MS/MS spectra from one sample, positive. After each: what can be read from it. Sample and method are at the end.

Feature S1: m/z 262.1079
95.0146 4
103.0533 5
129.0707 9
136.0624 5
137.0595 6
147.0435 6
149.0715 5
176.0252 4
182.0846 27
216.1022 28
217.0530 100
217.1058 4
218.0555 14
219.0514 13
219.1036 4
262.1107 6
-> Best ion formula, uncertain: C14H16NO4+. Much of the strong signal is not assigned to this ion. Retention 3.7 min.

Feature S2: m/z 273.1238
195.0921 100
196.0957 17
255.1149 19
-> Candidate ion formulas, none certain: C15H17N2O3+, score 0.96. Top candidate: [M+H]+ of C15H16N2O3. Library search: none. Retention 2.8 min.

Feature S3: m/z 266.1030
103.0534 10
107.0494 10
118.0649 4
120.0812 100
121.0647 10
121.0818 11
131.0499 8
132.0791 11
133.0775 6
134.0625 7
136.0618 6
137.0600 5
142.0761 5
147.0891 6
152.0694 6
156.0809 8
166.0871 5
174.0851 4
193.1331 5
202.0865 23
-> Tentatively N-succinyl-phenylalanine, O=C(O)CCC(=O)NC(Cc1ccccc1)C(=O)O (C13H15NO5, [M+H]+). Class: Carboxylic acids and derivatives. (p = 0.65). Retention 3.5 min.
Ranked candidates for C13H15NO5 [M+H]+: 65% N-succinyl-phenylalanine, O=C(O)CCC(=O)NC(Cc1ccccc1)C(=O)O | 35% other
Peaks: m/z 202.0865 C12H12NO2+ (CH2O2 + H2O lost) | m/z 166.0871 C9H12NO2+ | m/z 156.0809 C11H10N+ | m/z 131.0499 C9H7O+ | m/z 121.0647 C8H9O+ | m/z 120.0812 C8H10N+ | m/z 118.0649 C8H8N+ | m/z 107.0494 C7H7O+ | m/z 103.0534 C8H7+

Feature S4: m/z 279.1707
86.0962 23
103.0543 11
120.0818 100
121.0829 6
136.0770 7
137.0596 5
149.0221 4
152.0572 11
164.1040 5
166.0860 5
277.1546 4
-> [M+H]+ of C15H22N2O3; a weak lead is 2-[[(2S)-2-amino-3-phenylpropanoyl]amino]hexanoic acid, CCCCC(NC(=O)C(N)Cc1ccccc1)C(=O)O or something close to it. Class: Carboxylic acids and derivatives. This scan alone may not settle the call. (p = 0.52). Retention 3.5 min.
Peaks: m/z 166.0860 C9H12NO2+ | m/z 152.0572 C7H8N2O2+• | m/z 120.0818 C8H10N+ | m/z 103.0543 C8H7+ | m/z 86.0962 C5H12N+

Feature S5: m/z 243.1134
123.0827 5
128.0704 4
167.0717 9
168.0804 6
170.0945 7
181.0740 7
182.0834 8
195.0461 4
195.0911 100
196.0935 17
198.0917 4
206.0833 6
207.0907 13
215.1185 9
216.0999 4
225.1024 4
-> Ion C14H15N2O2+, likely [M+H]+ of C14H14N2O2; structure open. (p = 0.77). Retention 3.3 min.
Peaks: m/z 225.1024 C14H13N2O+ (H2O lost) | m/z 215.1185 C13H15N2O+ (CO lost) | m/z 198.0917 C13H12NO+ (CH3NO lost) | m/z 195.0911 C13H11N2+ (CH4O2 lost) | m/z 168.0804 C12H10N+ (C2H5NO2 lost) | m/z 128.0704 C6H10NO2+

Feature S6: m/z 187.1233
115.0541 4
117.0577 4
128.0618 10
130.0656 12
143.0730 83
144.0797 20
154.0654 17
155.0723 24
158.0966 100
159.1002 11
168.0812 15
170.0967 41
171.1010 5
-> Tentatively Tetrahydroharman, CC1NCCc2c1[nH]c1ccccc21 (C12H14N2, [M+H]+). (p = 0.63). Retention 3.0 min.
Ranked candidates for C12H14N2 [M+H]+: 63% Tetrahydroharman, CC1NCCc2c1[nH]c1ccccc21 | 6% 1-methyl-2,3,4,5-tetrahydro-1H-pyrido[4,3-b]indole, CC1NCCc2[nH]c3ccccc3c21 | 31% other
Peaks: m/z 170.0967 C12H12N+ (NH3 lost) | m/z 158.0966 C11H12N+ (CH3N lost) | m/z 155.0723 C11H9N+• | m/z 143.0730 C10H9N+• | m/z 130.0656 C9H8N+ (C3H7N lost) | m/z 115.0541 C9H7+ (C3H8N2 lost)

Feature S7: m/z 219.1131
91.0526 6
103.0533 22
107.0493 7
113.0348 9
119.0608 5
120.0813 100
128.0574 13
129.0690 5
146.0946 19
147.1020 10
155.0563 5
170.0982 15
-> Ion C12H15N2O2+, likely [M+H]+ of C12H14N2O2; structure open. Class: Carboxylic acids and derivatives. This scan alone may not settle the call. (p = 0.92). Retention 2.9 min.
Ranked candidates for C12H14N2O2 [M+H]+: 23% Cyclo(L-Phe-Ala), CC1NC(=O)C(Cc2ccccc2)NC1=O | 77% other
Peaks: m/z 129.0690 C10H9+ (C2H6N2O2 lost) | m/z 120.0813 C8H10N+ (C4H5NO2 lost) | m/z 119.0608 C7H7N2+ | m/z 113.0348 C4H5N2O2+ | m/z 107.0493 C7H7O+

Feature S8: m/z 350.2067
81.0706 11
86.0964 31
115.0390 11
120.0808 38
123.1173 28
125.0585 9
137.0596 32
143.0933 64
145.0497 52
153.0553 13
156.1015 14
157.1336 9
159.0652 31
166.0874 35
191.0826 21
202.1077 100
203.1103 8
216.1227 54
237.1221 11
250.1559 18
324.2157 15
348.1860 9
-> Best ion formula, uncertain: C18H28N3O4+. This scan alone may not settle the call. (p = 0.59). Retention 3.7 min.
Ranked candidates for C18H27N3O4 [M+H]+: 38% Ile-Ala-Phe, CCC(C)C(N)C(=O)NC(C)C(=O)NC(Cc1ccccc1)C(=O)O | 3% Leu-Ala-Phe, CC(C)CC(N)C(=O)NC(C)C(=O)NC(Cc1ccccc1)C(=O)O | 59% other
Peaks: m/z 250.1559 C13H20N3O2+ | m/z 216.1227 C10H18NO4+ | m/z 202.1077 C9H16NO4+ | m/z 191.0826 C10H11N2O2+ | m/z 159.0652 C7H11O4+ | m/z 157.1336 C8H17N2O+ | m/z 156.1015 C8H14NO2+ | m/z 153.0553 C8H9O3+ | m/z 145.0497 C6H9O4+ | m/z 123.1173 C9H15+ | m/z 120.0808 C8H10N+ | m/z 115.0390 C5H7O3+ | m/z 86.0964 C5H12N+ | m/z 81.0706 C6H9+

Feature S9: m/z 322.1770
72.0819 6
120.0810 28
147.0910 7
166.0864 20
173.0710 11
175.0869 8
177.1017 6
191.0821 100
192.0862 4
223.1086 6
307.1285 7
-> Ion C16H24N3O4+, likely [M+H]+ of C16H23N3O4; structure open. This scan alone may not settle the call. (p = 0.77). Retention 3.2 min.
Ranked candidates for C16H23N3O4 [M+H]+: 43% Val-Gly-Phe, CC(C)C(N)C(=O)NCC(=O)NC(Cc1ccccc1)C(=O)O | 57% other
Peaks: m/z 223.1086 C11H15N2O3+ (C5H9NO lost) | m/z 191.0821 C10H11N2O2+ | m/z 177.1017 C10H13N2O+ | m/z 175.0869 C10H11N2O+ | m/z 173.0710 C10H9N2O+ | m/z 166.0864 C9H12NO2+ | m/z 147.0910 C9H11N2+ | m/z 120.0810 C8H10N+

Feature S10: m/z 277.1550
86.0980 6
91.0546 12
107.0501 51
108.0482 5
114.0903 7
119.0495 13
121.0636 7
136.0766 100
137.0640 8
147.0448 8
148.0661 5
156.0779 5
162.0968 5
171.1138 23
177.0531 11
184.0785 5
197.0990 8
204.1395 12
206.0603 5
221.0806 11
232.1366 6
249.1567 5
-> [M+H]+ of C15H20N2O3; a weak lead is Cyclo(Tyr-Leu), CC(C)CC1NC(=O)C(Cc2ccc(O)cc2)NC1=O or something close to it. Class: Carboxylic acids and derivatives. This scan alone may not settle the call. (p = 0.62). Retention 3.1 min.
Ranked candidates for C15H20N2O3 [M+H]+: 45% Cyclo(Tyr-Leu), CC(C)CC1NC(=O)C(Cc2ccc(O)cc2)NC1=O | 8% CCC(C)C1NC(=O)C(Cc2ccc(O)cc2)NC1=O | 47% other
Peaks: m/z 171.1138 C8H15N2O2+ | m/z 147.0448 C9H7O2+ | m/z 136.0766 C8H10NO+ | m/z 119.0495 C8H7O+ | m/z 107.0501 C7H7O+ | m/z 91.0546 C7H7+

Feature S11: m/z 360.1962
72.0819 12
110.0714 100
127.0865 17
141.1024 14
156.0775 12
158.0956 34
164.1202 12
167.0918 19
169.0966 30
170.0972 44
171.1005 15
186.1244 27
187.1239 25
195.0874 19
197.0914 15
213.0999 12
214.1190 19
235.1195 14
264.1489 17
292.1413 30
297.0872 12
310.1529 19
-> By mass alone: 170.0972 C12H12N+, 167.0918 C6H15O5+, 141.1024 C7H13N2O+, 127.0865 C6H11N2O+, 110.0714 C5H8N3+. Commonly read as 110.0714 (histidine immonium), though other structures fit. Formula: undetermined. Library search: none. Retention 3.0 min.

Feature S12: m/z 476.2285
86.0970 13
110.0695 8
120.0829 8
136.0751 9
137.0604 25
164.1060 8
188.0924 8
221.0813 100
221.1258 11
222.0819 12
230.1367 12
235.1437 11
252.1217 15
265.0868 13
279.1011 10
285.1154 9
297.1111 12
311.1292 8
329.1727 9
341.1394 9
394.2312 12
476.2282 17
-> Ion formula C25H34NO8+; adduct and structure open. This scan alone may not settle the call. (p = 0.90). Retention 3.5 min.
Peaks: m/z 341.1394 C20H21O5+ | m/z 311.1292 C19H19O4+ | m/z 221.0813 C12H13O4+ | m/z 188.0924 C8H14NO4+ | m/z 136.0751 C8H10NO+ | m/z 86.0970 C5H12N+

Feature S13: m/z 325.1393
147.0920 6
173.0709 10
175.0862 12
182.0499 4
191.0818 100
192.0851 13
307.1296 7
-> [M+H]+ of C15H20N2O6, probably Quinoxalinedione + 2Methyl +, Cc1cc2[nH]c(=O)c(=O)n(CC(O)C(O)C(O)CO)c2cc1C. Class: Diazanaphthalenes. (p = 0.78). Retention 3.2 min.
Ranked candidates for C15H20N2O6 [M+H]+: 78% Quinoxalinedione + 2Methyl +, Cc1cc2[nH]c(=O)c(=O)n(CC(O)C(O)C(O)CO)c2cc1C | 5% Cc1cc2[nH]c(=O)c(=O)[nH]c2c(CC(O)C(O)C(O)CO)c1C | 17% other
Peaks: m/z 307.1296 C15H19N2O5+ (H2O lost) | m/z 191.0818 C10H11N2O2+ (*n1c(=O)c(=O)[nH]c2cc(C)c(C)cc21) | m/z 175.0862 C10H11N2O+ | m/z 173.0709 C10H9N2O+ | m/z 147.0920 C9H11N2+

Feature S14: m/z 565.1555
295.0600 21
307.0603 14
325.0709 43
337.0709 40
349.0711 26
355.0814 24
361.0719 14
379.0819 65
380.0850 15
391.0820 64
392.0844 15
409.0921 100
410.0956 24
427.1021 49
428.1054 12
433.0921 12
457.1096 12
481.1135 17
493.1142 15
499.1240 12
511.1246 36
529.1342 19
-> Ion formula C26H29O14+; adduct and structure open. Retention 3.5 min.

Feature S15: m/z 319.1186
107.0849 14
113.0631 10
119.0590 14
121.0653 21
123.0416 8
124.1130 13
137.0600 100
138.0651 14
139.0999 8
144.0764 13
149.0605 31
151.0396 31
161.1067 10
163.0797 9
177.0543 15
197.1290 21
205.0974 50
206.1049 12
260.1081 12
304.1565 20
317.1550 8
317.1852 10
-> Best ion formula, uncertain: C17H19O6+. (p = 0.74). Retention 3.8 min.
Peaks: m/z 177.0543 C10H9O3+ | m/z 151.0396 C8H7O3+ | m/z 149.0605 C9H9O2+ | m/z 121.0653 C8H9O+ | m/z 107.0849 C8H11+

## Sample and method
Source given for the study: food metagenome
Instrument: maXis
Method: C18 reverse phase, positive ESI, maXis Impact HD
Extract: ethanol-water
Material: food
Data set: GFOP - Food - Plate1-26;28
Keywords: Food, Global FoodOmics, GFOP, Beverage
